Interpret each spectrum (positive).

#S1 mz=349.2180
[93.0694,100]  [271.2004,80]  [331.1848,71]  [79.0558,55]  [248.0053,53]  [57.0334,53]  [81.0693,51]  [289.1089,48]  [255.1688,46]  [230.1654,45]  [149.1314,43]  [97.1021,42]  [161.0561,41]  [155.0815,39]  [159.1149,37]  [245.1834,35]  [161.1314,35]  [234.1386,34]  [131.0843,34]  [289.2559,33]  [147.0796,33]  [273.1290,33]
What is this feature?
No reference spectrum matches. No confident formula. Small ions: 97.1021 C7H13+, 93.0694 C7H9+, 81.0693 C6H9+, 57.0334 C3H5O+.

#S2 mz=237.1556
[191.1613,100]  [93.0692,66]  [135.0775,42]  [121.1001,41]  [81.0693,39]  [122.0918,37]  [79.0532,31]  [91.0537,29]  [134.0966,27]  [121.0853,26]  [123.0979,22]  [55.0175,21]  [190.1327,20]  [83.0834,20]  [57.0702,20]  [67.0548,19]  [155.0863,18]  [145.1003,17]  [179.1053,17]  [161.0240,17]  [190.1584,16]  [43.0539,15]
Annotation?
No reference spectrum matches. No confident formula. Small ions: 55.0175 C3H3O+, 43.0539 C3H7+.

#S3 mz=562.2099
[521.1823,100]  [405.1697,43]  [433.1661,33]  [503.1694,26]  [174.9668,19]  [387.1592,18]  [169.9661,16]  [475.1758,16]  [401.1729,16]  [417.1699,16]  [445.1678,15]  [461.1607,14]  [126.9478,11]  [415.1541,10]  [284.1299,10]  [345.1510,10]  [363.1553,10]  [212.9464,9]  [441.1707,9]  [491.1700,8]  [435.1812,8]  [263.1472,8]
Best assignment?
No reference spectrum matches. No confident formula. Mass differences fit C5H7NO3 to 433.1661.

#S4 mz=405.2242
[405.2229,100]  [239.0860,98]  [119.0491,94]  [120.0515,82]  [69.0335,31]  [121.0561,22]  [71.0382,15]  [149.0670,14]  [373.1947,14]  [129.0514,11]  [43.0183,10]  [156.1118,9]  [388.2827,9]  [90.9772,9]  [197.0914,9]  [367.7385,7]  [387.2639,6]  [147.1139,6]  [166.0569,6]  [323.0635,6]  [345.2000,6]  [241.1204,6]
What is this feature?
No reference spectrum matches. No confident formula. Small ions: 43.0183 C2H3O+.

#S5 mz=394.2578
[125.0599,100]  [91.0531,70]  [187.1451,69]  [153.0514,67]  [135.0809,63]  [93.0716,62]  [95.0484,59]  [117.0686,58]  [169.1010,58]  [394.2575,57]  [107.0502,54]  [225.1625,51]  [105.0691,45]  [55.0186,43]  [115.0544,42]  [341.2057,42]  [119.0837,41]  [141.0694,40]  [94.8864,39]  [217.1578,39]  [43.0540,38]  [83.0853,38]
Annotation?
Best ion formula, uncertain: C22H36NO5+.
Peaks:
43.0540 C3H7+
55.0186 C3H3O+
83.0853 C6H11+
91.0531 C7H7+
95.0484 C6H7O+
105.0691 C8H9+
107.0502 C7H7O+
115.0544 C9H7+
117.0686 C9H9+
125.0599 C7H9O2+
135.0809 C9H11O+
141.0694 C11H9+
169.1010 C13H13+
217.1578 C15H21O+
394.2575 precursor

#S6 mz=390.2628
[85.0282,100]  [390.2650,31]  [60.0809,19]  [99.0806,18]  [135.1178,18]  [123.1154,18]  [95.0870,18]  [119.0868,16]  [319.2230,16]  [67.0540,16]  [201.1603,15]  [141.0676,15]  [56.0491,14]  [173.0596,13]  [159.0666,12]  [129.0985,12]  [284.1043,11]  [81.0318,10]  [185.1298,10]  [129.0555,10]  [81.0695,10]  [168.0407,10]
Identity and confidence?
Tentatively the lipid CAR 16:5 (C23H35NO4, [M+H]+).
Peaks:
56.0491 C3H6N+
60.0809 C3H10N+
67.0540 C5H7+
81.0695 C6H9+
85.0282 C4H5O2+
99.0806 C6H11O+
123.1154 C9H15+
129.0555 C6H9O3+
135.1178 C10H15+
173.0596 C11H9O2+
390.2650 precursor

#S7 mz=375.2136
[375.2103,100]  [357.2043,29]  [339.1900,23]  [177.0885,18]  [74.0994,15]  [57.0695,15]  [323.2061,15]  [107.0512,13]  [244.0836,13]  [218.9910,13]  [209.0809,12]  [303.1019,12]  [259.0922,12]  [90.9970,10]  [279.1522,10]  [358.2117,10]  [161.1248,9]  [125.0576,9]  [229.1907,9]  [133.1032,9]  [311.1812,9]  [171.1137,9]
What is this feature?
Best ion formula, uncertain: C20H32NaO5+.
Structure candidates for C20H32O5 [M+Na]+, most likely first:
PGI2, CCCCCC(O)C=CC1C(O)CC2OC(=CCCCC(=O)O)CC21: 0.21
PGD2 (LMFA03010004), CCCCCC(O)C=CC1C(=O)CC(O)C1CC=CCCCC(=O)O: 0.06
Prostaglandin E2, CCCCCC(O)C=CC1C(O)CC(=O)C1CC=CCCCC(=O)O: 0.05
Prostaglandin H2, CCCCCC(O)C=CC1C2CC(OO2)C1CC=CCCCC(=O)O: 0.03
something else: 0.65
Peaks:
57.0695 C4H9+
125.0576 C5H10NaO2+
177.0885 C9H14NaO2+
209.0809 C11H13O4+
259.0922 C13H16NaO4+
311.1812 C15H28NaO5+
357.2043 C20H30NaO4+
375.2103 precursor

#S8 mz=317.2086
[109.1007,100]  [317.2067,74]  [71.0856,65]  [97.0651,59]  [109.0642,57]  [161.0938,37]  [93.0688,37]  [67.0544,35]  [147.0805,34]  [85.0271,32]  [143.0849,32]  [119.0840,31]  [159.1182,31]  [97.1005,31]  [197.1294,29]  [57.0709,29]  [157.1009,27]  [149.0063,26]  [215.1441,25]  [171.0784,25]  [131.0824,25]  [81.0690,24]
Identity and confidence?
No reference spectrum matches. Formula candidates: C18H30NaO3+ (score 0.47, explains 91%). Small ions: 157.1009 C12H13+, 143.0849 C11H11+, 109.1007 C8H13+, 97.1005 C7H13+, 71.0856 C5H11+, 67.0544 C5H7+, 57.0709 C4H9+.

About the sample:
Species: Homo sapiens
MS platform: 6545 Q-TOF LC/MS
Study: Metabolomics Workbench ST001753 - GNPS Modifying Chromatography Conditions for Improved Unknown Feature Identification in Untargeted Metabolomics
